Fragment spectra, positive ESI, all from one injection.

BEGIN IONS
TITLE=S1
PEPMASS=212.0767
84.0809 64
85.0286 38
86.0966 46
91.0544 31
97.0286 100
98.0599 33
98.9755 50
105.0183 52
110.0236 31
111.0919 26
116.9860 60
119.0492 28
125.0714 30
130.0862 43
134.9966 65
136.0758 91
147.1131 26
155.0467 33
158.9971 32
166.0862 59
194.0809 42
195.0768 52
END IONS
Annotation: The ion is C6H14NO7+. This ion alone may not settle the call. Some main peaks are unassigned, so the spectrum may be mixed. Retention time: 157 s.

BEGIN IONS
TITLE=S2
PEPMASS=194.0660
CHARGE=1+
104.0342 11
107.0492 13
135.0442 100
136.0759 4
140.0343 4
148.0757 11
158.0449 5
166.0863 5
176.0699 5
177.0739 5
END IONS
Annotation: Ion formula probably C6H12NO6+. Retention time: 158 s.

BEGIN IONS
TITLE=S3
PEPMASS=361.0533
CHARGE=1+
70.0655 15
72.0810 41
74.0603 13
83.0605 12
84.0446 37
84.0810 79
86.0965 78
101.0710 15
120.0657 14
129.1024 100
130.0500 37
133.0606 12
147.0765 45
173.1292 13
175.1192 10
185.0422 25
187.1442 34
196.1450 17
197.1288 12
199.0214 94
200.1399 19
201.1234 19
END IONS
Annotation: Fragments with one fitting formula: 147.0765 C5H11N2O3+, 130.0500 C5H8NO3+, 129.1024 C6H13N2O+, 120.0657 C4H10NO3+, 101.0710 C4H9N2O+, 86.0965 C5H12N+, 84.0810 C5H10N+, 84.0446 C4H6NO+, 83.0605 C4H7N2+, 74.0603 C3H8NO+, 72.0810 C4H10N+, 70.0655 C4H8N+. Possible markers: 86.0965 (leucine or isoleucine immonium), 84.0810 (lysine or pipecolate immonium), 84.0446 (glutamate or glutamine fragment). No confident formula. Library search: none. Retention time: 159 s.

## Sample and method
Organism: Solanum lycopersicum
MS platform: Q Exactive
This injection: material: Seed; method: Scherzo column, positive ESI, Q Exactive; extract: methanol-water (1:1)
Project: Tomato Endophyte Positive Mode
MassIVE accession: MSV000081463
